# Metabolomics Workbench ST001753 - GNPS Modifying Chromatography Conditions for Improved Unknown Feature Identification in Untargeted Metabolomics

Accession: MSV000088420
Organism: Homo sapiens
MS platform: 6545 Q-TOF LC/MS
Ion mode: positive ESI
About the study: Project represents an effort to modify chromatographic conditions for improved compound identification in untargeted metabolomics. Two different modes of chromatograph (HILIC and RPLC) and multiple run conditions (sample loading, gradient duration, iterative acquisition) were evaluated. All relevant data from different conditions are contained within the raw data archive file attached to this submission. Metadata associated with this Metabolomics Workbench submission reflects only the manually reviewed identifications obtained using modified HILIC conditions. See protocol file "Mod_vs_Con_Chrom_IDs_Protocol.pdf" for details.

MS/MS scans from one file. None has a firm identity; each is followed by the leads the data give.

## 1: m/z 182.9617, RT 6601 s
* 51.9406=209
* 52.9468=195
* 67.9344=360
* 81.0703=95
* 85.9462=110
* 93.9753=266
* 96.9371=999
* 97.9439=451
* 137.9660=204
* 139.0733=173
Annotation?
Likely inorganic or metal-containing ion.

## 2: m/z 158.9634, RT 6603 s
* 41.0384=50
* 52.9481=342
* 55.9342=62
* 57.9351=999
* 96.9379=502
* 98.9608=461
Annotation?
Likely inorganic or metal-containing ion.

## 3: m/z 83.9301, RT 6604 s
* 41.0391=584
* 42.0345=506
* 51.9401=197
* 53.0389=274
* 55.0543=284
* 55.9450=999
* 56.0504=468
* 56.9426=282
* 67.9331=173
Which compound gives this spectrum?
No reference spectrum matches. No confident formula.

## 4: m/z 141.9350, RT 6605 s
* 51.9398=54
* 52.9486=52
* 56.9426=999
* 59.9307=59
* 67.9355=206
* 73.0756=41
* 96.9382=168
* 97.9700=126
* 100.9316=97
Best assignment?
Likely inorganic or metal-containing ion.

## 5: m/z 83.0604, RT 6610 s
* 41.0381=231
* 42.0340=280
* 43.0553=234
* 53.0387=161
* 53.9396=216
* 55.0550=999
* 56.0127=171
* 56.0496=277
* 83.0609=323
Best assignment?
Ion formula probably C4H7N2+. The call may need more than this one scan.

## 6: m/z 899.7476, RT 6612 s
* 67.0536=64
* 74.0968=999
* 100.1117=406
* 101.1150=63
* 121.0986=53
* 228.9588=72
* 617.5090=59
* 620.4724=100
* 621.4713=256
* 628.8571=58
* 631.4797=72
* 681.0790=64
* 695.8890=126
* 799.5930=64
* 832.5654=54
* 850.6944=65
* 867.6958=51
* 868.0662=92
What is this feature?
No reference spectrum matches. No confident formula. Fragments with one fitting formula: 100.1117 C6H14N+, 74.0968 C4H12N+, 67.0536 C5H7+.

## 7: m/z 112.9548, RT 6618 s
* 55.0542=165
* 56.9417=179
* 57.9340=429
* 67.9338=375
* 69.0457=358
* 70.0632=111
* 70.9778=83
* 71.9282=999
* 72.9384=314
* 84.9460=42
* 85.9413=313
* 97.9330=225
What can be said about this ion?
Likely inorganic or metal-containing ion.

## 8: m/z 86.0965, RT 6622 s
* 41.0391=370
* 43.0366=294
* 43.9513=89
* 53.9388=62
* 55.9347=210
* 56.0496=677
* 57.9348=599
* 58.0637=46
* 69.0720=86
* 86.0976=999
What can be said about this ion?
Ion C5H12N+, likely [M+H]+ of C5H11N; structure open.

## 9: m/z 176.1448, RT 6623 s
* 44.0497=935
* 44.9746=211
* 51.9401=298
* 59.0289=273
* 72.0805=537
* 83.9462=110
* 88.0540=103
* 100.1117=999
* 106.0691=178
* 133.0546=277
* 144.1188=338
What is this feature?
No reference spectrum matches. No confident formula. Neutral losses: CH4O to 144.1188. Fragments with one fitting formula: 100.1117 C6H14N+, 72.0805 C4H10N+, 44.0497 C2H6N+.

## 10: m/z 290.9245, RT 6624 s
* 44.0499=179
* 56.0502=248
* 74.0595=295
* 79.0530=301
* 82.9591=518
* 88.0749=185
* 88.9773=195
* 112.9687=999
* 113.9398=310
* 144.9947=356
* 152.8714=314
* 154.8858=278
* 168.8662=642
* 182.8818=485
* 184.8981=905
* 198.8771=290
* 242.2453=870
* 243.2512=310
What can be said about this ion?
Likely inorganic or metal-containing ion. This scan alone may not settle the call.

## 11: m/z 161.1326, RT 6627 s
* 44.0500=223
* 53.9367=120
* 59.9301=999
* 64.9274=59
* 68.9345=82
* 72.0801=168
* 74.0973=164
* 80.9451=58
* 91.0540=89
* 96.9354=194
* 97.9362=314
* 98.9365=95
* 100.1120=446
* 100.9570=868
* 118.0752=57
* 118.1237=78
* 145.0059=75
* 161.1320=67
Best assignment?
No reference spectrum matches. No confident formula. Fragments with one fitting formula: 91.0540 C7H7+.

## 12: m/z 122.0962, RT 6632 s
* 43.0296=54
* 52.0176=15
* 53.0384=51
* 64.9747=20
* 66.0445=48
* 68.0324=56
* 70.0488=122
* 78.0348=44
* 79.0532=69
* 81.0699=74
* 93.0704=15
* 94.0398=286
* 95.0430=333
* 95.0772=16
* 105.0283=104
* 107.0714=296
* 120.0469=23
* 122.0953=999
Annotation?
Composition C8H12N+; not identified further. This scan alone may not settle the call.

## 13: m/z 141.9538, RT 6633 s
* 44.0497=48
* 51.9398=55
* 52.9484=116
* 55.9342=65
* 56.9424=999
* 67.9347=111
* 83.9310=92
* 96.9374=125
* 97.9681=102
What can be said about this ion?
Likely inorganic or metal-containing ion.

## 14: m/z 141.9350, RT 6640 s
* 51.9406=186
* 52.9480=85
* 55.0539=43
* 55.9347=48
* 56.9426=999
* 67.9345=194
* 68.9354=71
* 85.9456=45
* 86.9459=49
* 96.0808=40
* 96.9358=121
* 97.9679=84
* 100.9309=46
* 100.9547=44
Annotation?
Likely inorganic or metal-containing ion.

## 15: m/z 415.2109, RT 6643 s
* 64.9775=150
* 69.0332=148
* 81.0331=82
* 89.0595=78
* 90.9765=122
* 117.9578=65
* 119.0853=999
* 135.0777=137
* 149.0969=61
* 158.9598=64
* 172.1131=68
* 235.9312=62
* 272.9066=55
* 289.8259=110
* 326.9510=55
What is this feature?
Ion formula probably C24H31O6+.
Annotated peaks: m/z 69.0332 C4H5O+; m/z 81.0331 C5H5O+; m/z 119.0853 C9H11+
Candidates, with the chance of each: 4% Dimethyldibenzylidene sorbitol, Cc1ccc(C2OC3COC(c4ccc(C)c(C)c4)OC3C(C(O)CO)O2)cc1C as [M+H]+; 4% Schizandrin, COc1cc2c(c(OC)c1OC)-c1c(cc(OC)c(OC)c1OC)CC(C)(O)C(C)C2 as [M+H-H2O]+; 3% CCc1ccc(C2OC3COC(c4ccc(CC)cc4)OC3C(C(O)CO)O2)cc1 as [M+H]+; 89% something else

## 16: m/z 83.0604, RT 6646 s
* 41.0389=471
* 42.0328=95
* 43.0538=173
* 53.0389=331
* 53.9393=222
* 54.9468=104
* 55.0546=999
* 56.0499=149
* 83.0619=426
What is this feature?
Ion C4H7N2+, likely [M+H]+ of C4H6N2; structure open.

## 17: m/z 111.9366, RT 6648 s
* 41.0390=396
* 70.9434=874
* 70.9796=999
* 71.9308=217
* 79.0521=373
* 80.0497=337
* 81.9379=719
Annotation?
Likely inorganic or metal-containing ion.

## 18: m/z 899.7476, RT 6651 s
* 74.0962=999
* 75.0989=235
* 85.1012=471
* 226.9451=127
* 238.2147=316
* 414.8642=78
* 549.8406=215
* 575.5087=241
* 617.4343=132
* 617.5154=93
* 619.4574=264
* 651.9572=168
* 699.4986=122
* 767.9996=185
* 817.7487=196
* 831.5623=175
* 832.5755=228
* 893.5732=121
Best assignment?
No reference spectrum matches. No confident formula. Fragments with one fitting formula: 85.1012 C6H13+, 74.0962 C4H12N+.

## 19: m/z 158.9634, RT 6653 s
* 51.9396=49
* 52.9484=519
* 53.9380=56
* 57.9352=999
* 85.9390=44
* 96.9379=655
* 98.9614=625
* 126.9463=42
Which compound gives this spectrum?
Likely inorganic or metal-containing ion.

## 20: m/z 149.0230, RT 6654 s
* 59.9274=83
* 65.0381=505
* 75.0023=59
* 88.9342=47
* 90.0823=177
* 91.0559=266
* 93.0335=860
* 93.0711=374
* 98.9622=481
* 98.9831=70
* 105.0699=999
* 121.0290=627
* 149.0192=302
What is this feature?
Composition C8H5O3+; not identified further.

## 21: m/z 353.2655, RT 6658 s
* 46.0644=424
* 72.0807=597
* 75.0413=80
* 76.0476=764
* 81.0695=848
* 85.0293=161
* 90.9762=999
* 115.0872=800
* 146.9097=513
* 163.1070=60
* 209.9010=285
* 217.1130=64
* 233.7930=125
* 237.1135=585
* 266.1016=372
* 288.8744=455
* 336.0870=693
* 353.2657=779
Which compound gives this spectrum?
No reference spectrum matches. No confident formula. Fragments with one fitting formula: 81.0695 C6H9+, 72.0807 C4H10N+.

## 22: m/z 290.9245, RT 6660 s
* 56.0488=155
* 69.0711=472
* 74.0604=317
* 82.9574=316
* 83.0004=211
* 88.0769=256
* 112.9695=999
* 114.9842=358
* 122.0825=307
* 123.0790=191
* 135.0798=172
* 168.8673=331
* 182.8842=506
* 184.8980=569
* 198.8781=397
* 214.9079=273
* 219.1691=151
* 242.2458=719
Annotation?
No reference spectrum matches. No confident formula.

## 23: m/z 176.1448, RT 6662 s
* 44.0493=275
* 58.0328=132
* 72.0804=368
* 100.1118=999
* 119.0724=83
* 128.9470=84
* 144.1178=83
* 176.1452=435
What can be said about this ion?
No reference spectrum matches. No confident formula. Fragments with one fitting formula: 100.1118 C6H14N+, 72.0804 C4H10N+, 44.0493 C2H6N+.

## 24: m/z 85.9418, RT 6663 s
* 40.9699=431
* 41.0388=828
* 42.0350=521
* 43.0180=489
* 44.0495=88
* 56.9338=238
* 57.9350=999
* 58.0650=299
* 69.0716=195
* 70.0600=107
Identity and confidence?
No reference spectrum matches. No confident formula.

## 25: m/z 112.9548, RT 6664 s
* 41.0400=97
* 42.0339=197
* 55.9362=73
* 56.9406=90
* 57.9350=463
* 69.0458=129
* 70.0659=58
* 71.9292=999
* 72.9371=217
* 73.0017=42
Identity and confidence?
Likely inorganic or metal-containing ion.
